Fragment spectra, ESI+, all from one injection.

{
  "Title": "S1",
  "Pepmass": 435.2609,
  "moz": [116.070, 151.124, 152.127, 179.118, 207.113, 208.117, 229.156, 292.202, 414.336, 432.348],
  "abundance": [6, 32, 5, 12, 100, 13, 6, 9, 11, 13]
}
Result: Small ions: 151.124 C9H15N2+, 116.070 C5H10NO2+. No confident formula. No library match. tR 276 s.

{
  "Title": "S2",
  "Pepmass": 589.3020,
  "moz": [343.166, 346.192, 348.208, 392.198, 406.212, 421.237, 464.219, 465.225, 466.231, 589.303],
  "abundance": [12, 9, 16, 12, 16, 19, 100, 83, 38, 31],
  "label": ["C19H23N2O4+", "C22H24N3O+", "C22H26N3O+", "C23H26N3O3+", "C24H28N3O3+", "", "C26H30N3O5+", "C28H33O6+", "C26H32N3O5+", "C33H41N4O6+ (precursor)"]
}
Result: Likely formula C33H40N4O6 ([M+H]+, ion C33H41N4O6+). Class: Tetrapyrroles and derivatives. tR 278 s.
Structure candidates for C33H40N4O6 [M+H]+, most likely first: CC=C1C(=CC2=NC(=Cc3[nH]c(CC4NC(=O)C(CC)=C4C)c(C)c3CCC(=O)O)C(CCC(=O)O)=C2C)NC(=O)C1C (in silico), p=0.13 | something else, p=0.87

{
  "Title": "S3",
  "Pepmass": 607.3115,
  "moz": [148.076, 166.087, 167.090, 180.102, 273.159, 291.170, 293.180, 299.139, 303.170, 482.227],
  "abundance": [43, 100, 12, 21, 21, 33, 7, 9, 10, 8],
  "label": ["C9H10NO+", "C9H12NO2+", "", "C10H14NO2+", "C16H21N2O2+", "C16H23N2O3+", "C11H25N4O5+", "C17H19N2O3+", "C17H23N2O3+", "C26H32N3O6+"]
}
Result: Likely formula C33H42N4O7 ([M+H]+, ion C33H43N4O7+). Class: Tetrapyrroles and derivatives. tR 289 s.

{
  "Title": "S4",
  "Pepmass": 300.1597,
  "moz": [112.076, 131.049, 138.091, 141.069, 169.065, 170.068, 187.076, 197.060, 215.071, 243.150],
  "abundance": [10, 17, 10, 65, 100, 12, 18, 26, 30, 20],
  "label": ["C6H10NO+", "C9H7O+", "C8H12NO+", "C11H9+", "C12H9O+", "", "C12H11O2+", "C13H9O2+", "C13H11O3+ (C5H11N lost)", ""]
}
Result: Tentatively O=C(C=CC=CC=Cc1ccc(O)c(O)c1)N1CCCCC1 (C18H21NO3, [M+H]+). tR 290 s.
Structure candidates for C18H21NO3 [M+H]+, most likely first: O=C(C=CC=CC=Cc1ccc(O)c(O)c1)N1CCCCC1, p=0.68 | something else, p=0.32

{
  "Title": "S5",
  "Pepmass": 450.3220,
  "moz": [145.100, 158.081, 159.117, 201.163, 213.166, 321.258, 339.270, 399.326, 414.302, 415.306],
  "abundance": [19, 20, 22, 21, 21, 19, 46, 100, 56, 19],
  "label": ["C11H13+", "C7H12NO3+", "C12H15+", "C15H21+", "", "C24H33+", "C24H35O+", "", "C26H40NO3+ (2 H2O lost)", ""]
}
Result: Composition C26H44NO5+; not identified further. Class: Steroids and steroid derivatives. tR 322 s.

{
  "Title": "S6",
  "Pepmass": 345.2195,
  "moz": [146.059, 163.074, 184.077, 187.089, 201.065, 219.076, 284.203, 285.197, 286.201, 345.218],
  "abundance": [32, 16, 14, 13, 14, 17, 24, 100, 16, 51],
  "label": ["C9H8NO+", "", "C12H10NO+", "", "C11H9N2O2+", "C11H11N2O3+", "C19H26NO+ (CH3NO2 lost)", "C18H25N2O+ (C2H4O2 lost)", "", "C20H29N2O3+ (precursor)"]
}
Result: Likely formula C20H28N2O3 ([M+H]+, ion C20H29N2O3+). tR 324 s.

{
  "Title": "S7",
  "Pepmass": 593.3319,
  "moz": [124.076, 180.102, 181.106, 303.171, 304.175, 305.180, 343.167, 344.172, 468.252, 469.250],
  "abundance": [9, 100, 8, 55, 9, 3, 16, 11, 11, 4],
  "label": ["C7H10NO+", "C10H14NO2+", "", "C17H23N2O3+", "", "", "C19H23N2O4+", "C19H24N2O4+•", "", "C30H33N2O3+"]
}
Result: Tentatively Urobilinogen, CCC1=C(C)C(Cc2[nH]c(Cc3[nH]c(CC4NC(=O)C(C)=C4CC)c(C)c3CCC(=O)O)c(CCC(=O)O)c2C)NC1=O (C33H44N4O6, [M+H]+). Class: Tetrapyrroles and derivatives. tR 325 s.
Structure candidates for C33H44N4O6 [M+H]+, most likely first: Urobilinogen, CCC1=C(C)C(Cc2[nH]c(Cc3[nH]c(CC4NC(=O)C(C)=C4CC)c(C)c3CCC(=O)O)c(CCC(=O)O)c2C)NC1=O, p=0.64 | CCC1=C(C)C(Cc2[nH]c(Cc3[nH]c(CC4NC(=O)C(CC)=C4C)c(C)c3CCC(=O)O)c(CCC(=O)O)c2C)NC1=O, p=0.06 | something else, p=0.30

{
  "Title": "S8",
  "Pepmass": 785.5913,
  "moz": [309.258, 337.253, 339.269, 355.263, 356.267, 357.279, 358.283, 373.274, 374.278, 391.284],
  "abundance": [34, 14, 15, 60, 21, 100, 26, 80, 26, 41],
  "label": ["C23H33+", "C24H33O+", "C24H35O+", "C24H35O2+", "", "C24H37O2+", "", "C24H37O3+", "", "C24H39O4+"]
}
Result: Tentative composition C48H81O8+. tR 340 s.

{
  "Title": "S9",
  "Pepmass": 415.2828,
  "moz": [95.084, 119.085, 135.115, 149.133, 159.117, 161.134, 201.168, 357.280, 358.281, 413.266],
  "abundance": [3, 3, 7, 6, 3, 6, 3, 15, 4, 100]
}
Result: Composition C24H40NaO4+; not identified further. tR 340 s.

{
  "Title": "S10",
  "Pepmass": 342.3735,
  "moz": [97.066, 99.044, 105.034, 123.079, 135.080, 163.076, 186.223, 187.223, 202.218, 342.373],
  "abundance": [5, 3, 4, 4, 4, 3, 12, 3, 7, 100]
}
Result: Tentative composition C22H48NO+. tR 353 s.

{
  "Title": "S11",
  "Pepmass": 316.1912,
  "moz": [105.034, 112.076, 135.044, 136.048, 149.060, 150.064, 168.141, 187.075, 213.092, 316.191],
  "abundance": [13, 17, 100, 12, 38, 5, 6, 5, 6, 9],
  "label": ["C7H5O+", "C6H10NO+ (piece *C(=O)N1CCCCC1)", "C8H7O2+", "", "C9H9O2+ (piece *C=Cc1ccc2c(c1)OCO2)", "", "", "C12H11O2+", "C14H13O2+", "C19H26NO3+ (precursor)"]
}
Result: Likely piperettine, O=C(CCCCC=Cc1ccc2c(c1)OCO2)N1CCCCC1 (C19H25NO3, [M+H]+). Class: Benzodioxoles. tR 371 s.
Structure candidates for C19H25NO3 [M+H]+, most likely first: piperettine, O=C(CCCCC=Cc1ccc2c(c1)OCO2)N1CCCCC1, p=0.77 | something else, p=0.23

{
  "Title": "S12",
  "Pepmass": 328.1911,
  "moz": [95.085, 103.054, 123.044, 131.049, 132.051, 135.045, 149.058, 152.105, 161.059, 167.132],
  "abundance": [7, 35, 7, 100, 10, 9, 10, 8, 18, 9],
  "label": ["C7H11+", "C8H7+", "C7H7O2+", "C9H7O+", "", "C8H7O2+", "", "", "C10H9O2+", ""]
}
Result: Tentative composition C20H26NO3+. This scan alone may not settle the call. tR 381 s.

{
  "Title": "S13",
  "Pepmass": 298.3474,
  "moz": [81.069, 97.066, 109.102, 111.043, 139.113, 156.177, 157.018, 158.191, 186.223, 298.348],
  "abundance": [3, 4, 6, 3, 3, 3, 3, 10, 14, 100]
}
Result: Composition C20H44N+; not identified further. tR 401 s.

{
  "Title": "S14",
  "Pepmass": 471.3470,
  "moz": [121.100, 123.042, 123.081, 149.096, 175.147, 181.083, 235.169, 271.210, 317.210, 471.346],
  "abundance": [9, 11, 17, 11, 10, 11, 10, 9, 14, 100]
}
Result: Composition C30H47O4+; not identified further. tR 414 s.

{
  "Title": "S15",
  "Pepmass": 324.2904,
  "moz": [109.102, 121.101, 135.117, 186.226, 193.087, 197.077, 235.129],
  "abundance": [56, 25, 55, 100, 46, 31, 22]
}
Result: Tentative composition C20H38NO2+. Some main peaks are unassigned, so the spectrum may be mixed. tR 433 s.

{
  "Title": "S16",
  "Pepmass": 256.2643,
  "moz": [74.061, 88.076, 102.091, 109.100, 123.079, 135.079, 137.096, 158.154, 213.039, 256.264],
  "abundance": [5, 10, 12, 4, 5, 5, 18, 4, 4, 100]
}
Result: Composition C16H34NO+; not identified further. tR 467 s.

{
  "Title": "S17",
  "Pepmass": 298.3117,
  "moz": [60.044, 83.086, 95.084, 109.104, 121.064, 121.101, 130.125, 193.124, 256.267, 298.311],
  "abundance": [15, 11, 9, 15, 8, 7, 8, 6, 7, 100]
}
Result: Tentative composition C19H40NO+. tR 521 s.

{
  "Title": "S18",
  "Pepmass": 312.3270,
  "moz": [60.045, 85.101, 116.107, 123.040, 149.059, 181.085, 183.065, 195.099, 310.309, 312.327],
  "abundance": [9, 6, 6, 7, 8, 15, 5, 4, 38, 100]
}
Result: Likely formula C20H41NO ([M+H]+, ion C20H42NO+). tR 539 s.

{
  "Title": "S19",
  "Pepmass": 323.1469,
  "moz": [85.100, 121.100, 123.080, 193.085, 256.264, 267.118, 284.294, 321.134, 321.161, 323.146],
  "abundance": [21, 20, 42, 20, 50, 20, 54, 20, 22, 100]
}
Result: Tentative composition C15H24NaO6+. This scan alone may not settle the call. tR 547 s.

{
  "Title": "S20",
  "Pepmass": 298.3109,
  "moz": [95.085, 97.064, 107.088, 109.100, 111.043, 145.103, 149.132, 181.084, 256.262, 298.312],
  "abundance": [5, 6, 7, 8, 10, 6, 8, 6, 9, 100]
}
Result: Tentative composition C19H40NO+. tR 551 s.

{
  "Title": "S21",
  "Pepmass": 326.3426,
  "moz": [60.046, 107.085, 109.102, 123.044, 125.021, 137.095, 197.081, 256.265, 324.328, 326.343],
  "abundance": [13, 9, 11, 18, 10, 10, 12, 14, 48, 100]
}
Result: Tentative composition C21H44NO+. tR 559 s.

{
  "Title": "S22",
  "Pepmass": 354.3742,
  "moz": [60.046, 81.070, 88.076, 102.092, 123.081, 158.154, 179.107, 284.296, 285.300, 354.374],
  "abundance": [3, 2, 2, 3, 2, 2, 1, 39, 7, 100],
  "label": ["", "C6H9+", "C4H10NO+", "C5H12NO+", "", "C9H20NO+", "", "C18H38NO+ (C5H10 lost)", "", "C23H48NO+ (precursor)"]
}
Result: Likely formula C23H47NO ([M+H]+, ion C23H48NO+). Class: Fatty Acyls. tR 570 s.
Structure candidates for C23H47NO [M+H]+, most likely first: amylamine-C18:0, CCCCCCCCCCCCCCCCCC(=O)NCCCCC, p=0.30 | N-(3-methylbutyl)octadecanamide, CCCCCCCCCCCCCCCCCC(=O)NCCC(C)C, p=0.14 | CCCCCNC(=O)CCCCCCCCCCCCCCC(C)C (in silico), p=0.05 | CCCCCCCCCCCCCCCCCC(=O)NCC(C)CC (in silico), p=0.04 | something else, p=0.47

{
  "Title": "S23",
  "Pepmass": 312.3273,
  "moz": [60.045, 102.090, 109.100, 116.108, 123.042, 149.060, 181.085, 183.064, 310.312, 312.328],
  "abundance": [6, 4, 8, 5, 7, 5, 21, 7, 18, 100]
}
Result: Likely formula C20H41NO ([M+H]+, ion C20H42NO+). tR 570 s.

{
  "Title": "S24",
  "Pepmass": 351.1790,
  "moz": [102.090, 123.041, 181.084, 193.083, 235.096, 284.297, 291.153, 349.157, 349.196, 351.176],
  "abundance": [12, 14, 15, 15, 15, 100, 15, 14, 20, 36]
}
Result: Tentative composition C17H28NaO6+. This scan alone may not settle the call. Some main peaks are unassigned, so the spectrum may be mixed. tR 574 s.

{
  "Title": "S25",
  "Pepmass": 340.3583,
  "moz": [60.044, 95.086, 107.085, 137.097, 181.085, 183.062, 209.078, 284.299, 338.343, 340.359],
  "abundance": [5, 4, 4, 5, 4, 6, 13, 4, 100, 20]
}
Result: Composition C22H46NO+; not identified further. tR 578 s.

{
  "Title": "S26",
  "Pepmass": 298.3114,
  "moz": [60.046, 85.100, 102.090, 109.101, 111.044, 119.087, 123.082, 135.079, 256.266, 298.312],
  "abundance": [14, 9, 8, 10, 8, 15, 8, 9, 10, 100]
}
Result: Composition C19H40NO+; not identified further. This scan alone may not settle the call. tR 582 s.

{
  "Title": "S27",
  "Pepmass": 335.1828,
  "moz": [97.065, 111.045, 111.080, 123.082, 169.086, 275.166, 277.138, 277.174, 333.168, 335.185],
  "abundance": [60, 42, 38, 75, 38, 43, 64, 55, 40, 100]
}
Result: Tentative composition C17H28NaO5+. This scan alone may not settle the call. tR 583 s.

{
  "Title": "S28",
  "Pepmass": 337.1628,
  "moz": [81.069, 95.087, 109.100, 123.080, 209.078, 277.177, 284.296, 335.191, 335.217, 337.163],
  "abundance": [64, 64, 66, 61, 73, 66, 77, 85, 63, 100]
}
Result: Tentative composition C18H25O6+. This spectrum alone may not be enough to confirm it. tR 597 s.

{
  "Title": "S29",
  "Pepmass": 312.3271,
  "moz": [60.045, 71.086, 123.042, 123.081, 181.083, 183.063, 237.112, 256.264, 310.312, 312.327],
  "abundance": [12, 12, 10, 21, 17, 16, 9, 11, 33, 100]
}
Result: Tentative composition C20H42NO+. tR 600 s.

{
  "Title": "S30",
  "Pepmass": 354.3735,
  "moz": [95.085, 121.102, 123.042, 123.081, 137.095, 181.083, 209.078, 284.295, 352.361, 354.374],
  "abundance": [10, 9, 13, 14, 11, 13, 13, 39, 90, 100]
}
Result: Tentative composition C23H48NO+. tR 600 s.

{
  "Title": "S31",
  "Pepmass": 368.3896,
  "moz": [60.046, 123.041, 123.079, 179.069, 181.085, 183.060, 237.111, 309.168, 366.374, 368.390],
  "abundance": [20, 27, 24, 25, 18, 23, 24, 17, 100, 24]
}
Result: No confident formula. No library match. tR 602 s.

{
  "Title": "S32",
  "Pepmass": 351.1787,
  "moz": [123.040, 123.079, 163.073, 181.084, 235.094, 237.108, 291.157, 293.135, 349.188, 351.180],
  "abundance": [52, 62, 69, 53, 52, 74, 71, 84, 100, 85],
  "label": ["", "C6H12NaO+", "C8H12NaO2+", "C8H14NaO3+", "C11H16NaO4+", "", "C15H24NaO4+ (C2H4O2 lost)", "C14H22NaO5+ (C3H6O lost)", "", "C17H28NaO6+ (precursor)"]
}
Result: Tentative composition C17H28NaO6+. tR 605 s.
Structure candidates for C17H28O6 [M+Na]+, most likely first: CC(=O)OC1CC(C)C2C(O)OCC3(C)C(O)C(C)(C)C1C23O, p=0.15 | something else, p=0.85

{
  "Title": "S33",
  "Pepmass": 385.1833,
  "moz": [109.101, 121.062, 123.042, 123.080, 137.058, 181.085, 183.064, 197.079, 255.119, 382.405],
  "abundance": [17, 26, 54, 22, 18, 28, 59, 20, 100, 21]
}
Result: Small ions: 109.101 C8H13+. No confident formula. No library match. tR 606 s.

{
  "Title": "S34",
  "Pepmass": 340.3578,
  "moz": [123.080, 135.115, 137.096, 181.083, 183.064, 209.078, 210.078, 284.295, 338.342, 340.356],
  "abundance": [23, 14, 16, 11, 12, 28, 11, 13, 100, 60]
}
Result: Tentative composition C22H46NO+. tR 610 s.

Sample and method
Source: Homo sapiens
Mass spectrometer: maXis
Preparation in this study: Fecal extracts analysed by C18 reversed-phase UHPLC with positive-mode LC-MS/MS on a Bruker maXis Impact.
Time: post supplementation
Method: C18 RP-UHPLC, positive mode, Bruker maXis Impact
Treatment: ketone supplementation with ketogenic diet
Material: feces
Project: OSU - STAK - Human Fecal Samples - Ketone Supplementation
MassIVE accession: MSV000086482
